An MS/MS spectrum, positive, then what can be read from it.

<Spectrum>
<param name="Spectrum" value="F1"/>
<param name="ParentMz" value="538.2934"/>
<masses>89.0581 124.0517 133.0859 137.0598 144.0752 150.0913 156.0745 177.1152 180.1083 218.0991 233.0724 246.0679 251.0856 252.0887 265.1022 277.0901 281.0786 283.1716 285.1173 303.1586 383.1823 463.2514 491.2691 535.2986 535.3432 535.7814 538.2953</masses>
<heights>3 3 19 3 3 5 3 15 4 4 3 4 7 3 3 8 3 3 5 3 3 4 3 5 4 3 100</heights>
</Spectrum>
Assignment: Small ions: 150.0913 C9H12NO+, 137.0598 C8H9O2+, 133.0859 C6H13O3+. Often a marker: 133.0859 (polyethylene glycol unit); isomers are possible. Retention 183 s.

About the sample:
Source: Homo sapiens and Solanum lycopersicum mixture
Instrument: maXis
Serum percent: 0
Extract: 70/30 methanol/water, SPE Oasis HLB
Material: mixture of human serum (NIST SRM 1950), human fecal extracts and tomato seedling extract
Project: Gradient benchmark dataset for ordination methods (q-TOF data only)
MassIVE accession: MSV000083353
